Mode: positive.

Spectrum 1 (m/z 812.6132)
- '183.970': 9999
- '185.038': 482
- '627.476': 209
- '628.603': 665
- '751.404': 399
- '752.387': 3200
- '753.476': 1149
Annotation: Tentative composition C46H87NO8P+. A better scan would help confirm this. Much of the strong signal is not assigned to this ion. Retention time: 20.9 min.

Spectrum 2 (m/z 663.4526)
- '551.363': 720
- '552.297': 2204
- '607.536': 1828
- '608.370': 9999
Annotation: The ion is C42H64O4P+. A better scan would help confirm this. Much of the strong signal is not assigned to this ion. Retention time: 21.0 min.

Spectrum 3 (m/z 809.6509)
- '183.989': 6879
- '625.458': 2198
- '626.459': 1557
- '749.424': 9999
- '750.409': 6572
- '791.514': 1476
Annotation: Tentative composition C47H90N2O6P+. A better scan would help confirm this. Much of the strong signal is not assigned to this ion. Retention time: 21.1 min.

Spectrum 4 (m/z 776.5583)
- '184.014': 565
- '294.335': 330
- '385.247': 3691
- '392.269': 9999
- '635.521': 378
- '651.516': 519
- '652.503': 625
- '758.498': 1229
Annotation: Tentative composition C45H79NO7P+. Likely class: Glycerophospholipids. A better scan would help confirm this. Estimated probability 0.82. Retention time: 21.4 min.

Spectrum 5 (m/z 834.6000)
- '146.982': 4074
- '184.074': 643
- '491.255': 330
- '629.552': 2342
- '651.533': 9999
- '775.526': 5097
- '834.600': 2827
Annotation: Tentative composition C46H86NNaO8P+. Likely class: Glycerophospholipids. Estimated probability 0.59. Retention time: 21.4 min.
Peak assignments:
  m/z 146.982 C2H5NaO4P+
  m/z 629.552 C41H73O4+
  m/z 775.526 C43H77NaO8P+ (C3H9N lost)
  m/z 834.600 C46H86NNaO8P+ precursor

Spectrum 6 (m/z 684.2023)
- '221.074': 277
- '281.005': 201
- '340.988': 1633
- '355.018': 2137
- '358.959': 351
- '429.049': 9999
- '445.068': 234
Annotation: Reads as siloxane background ion. A better scan would help confirm this. Estimated probability 0.93. Retention time: 21.5 min.

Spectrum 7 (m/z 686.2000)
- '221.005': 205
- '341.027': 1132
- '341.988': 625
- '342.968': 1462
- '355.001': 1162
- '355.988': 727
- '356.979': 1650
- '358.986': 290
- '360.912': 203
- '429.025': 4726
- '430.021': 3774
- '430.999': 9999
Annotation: Reads as siloxane background ion. A better scan would help confirm this. Estimated probability 0.93. Retention time: 21.5 min.

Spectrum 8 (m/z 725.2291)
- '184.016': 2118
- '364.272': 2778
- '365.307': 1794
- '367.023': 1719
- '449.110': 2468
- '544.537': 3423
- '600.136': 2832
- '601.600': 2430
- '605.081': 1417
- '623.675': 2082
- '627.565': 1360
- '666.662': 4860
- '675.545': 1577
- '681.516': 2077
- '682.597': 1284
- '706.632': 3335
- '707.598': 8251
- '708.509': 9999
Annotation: Tentative composition C33H41O18+. Much of the strong signal is not assigned to this ion. Retention time: 21.5 min.

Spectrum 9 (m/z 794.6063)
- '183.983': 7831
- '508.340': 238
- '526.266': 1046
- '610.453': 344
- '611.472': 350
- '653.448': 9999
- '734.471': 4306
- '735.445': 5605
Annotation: The ion is C46H85NO7P+. A better scan would help confirm this. Much of the strong signal is not assigned to this ion. Retention time: 21.6 min.

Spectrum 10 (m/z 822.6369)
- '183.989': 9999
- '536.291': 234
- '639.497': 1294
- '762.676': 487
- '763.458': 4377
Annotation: Tentative composition C48H89NO7P+. A better scan would help confirm this. Retention time: 21.6 min.

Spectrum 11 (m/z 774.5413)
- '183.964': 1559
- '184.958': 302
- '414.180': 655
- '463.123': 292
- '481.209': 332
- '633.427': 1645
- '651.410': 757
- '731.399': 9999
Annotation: Tentative composition C43H78NNaO7P+. A better scan would help confirm this. Much of the strong signal is not assigned to this ion. Retention time: 21.8 min.

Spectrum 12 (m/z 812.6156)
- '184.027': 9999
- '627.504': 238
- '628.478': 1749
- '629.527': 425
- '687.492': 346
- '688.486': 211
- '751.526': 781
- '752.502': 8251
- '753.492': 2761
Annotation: The ion is C46H87NO8P+. A better scan would help confirm this. Retention time: 21.9 min.

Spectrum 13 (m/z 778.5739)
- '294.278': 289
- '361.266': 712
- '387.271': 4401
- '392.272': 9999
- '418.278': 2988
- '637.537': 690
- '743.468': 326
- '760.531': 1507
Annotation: Tentative composition C45H81NO7P+. A better scan would help confirm this. Estimated probability 0.67. Retention time: 21.9 min.

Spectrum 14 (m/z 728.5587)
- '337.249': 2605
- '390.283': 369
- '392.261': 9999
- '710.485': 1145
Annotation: Probably PE 36:1, C41H80NO8P, as [M+H-H2O]+. A better scan would help confirm this. Estimated probability 0.76. Retention time: 22.0 min.
Peak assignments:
  m/z 337.249 C17H38O4P+

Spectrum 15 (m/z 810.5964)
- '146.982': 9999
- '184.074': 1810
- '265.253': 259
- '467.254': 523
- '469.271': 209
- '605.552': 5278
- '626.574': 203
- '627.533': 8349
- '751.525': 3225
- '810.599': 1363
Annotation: The ion is C44H86NNaO8P+. A better scan would help confirm this. Estimated probability 0.92. Retention time: 22.0 min.
Peak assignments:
  m/z 146.982 C2H5NaO4P+
  m/z 467.254 C23H41NaO6P+
  m/z 605.552 C39H73O4+
  m/z 751.525 C41H77NaO8P+ (C3H9N lost)
  m/z 810.599 C44H86NNaO8P+ precursor

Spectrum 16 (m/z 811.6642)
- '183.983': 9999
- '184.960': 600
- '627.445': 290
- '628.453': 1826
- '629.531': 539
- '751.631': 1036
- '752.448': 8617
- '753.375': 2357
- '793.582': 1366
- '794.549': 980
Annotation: Tentative composition C47H92N2O6P+. A better scan would help confirm this. Much of the strong signal is not assigned to this ion. Retention time: 22.1 min.

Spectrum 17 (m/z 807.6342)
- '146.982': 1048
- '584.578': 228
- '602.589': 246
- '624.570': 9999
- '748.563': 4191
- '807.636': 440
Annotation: A weak lead: SM 40:2;O2, C45H89N2O6P, [M+Na]+. Estimated probability 0.51. Retention time: 22.2 min.
Peak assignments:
  m/z 146.982 C2H5NaO4P+
  m/z 748.563 C42H80NNaO6P+ (C3H9N lost)
  m/z 807.636 C45H89N2NaO6P+ precursor

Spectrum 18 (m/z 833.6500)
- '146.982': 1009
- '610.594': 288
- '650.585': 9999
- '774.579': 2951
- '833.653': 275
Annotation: Probably SM 42:3;O2, C47H91N2O6P, as [M+Na]+. Estimated probability 0.82. Retention time: 22.3 min.
Peak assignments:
  m/z 146.982 C2H5NaO4P+
  m/z 774.579 C44H82NNaO6P+ (C3H9N lost)
  m/z 833.653 C47H91N2NaO6P+ precursor

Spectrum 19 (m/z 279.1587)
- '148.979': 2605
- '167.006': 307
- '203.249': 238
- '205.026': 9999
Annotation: Tentative composition C16H23O4+. Much of the strong signal is not assigned to this ion. Retention time: 22.3 min.

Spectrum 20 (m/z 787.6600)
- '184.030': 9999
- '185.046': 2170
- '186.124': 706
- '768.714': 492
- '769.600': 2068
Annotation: Tentative composition C45H90N2O6P+. What was isolated is the M+2 isotope of that ion. Retention time: 22.3 min.

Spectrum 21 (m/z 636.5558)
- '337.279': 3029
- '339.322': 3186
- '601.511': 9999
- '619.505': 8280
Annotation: The ion is C39H74NO5+. A better scan would help confirm this. Retention time: 22.4 min.

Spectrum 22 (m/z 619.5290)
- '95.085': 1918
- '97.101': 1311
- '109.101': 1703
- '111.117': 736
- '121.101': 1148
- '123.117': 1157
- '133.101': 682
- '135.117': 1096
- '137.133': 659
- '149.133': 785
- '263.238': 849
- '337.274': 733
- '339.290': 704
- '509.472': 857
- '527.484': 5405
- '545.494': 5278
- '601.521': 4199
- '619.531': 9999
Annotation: Tentative composition C39H71O5+. Retention time: 22.4 min.
Peak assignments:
  m/z 95.085 C7H11+
  m/z 97.101 C7H13+
  m/z 109.101 C8H13+
  m/z 111.117 C8H15+
  m/z 121.101 C9H13+
  m/z 123.117 C9H15+
  m/z 133.101 C10H13+
  m/z 135.117 C10H15+
  m/z 137.133 C10H17+
  m/z 149.133 C11H17+
  m/z 263.238 C18H31O+
  m/z 337.274 C21H37O3+
  m/z 339.290 C21H39O3+
  m/z 509.472 C36H61O+
  m/z 527.484 C36H63O2+ (C3H8O3 lost)
  m/z 545.494 C36H65O3+ (C3H6O2 lost)
  m/z 601.521 C39H69O4+ (H2O lost)
  m/z 619.531 C39H71O5+ precursor

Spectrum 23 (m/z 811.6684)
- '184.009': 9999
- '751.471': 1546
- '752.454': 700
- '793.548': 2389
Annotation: Tentative composition C47H92N2O6P+. A better scan would help confirm this. Retention time: 22.5 min.

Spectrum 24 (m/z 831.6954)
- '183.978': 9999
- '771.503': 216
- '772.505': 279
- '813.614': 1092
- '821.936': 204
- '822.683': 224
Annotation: Tentative composition C47H96N2O7P+. A better scan would help confirm this. Retention time: 22.5 min.

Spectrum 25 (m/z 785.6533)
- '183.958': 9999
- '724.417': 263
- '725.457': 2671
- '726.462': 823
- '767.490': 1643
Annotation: Tentative composition C45H90N2O6P+. A better scan would help confirm this. Much of the strong signal is not assigned to this ion. Retention time: 22.6 min.

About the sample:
MS platform: LTQ Velos ETD
Run type: pooled QC
Method: LC-MS/MS lipidomics, positive mode
Dataset: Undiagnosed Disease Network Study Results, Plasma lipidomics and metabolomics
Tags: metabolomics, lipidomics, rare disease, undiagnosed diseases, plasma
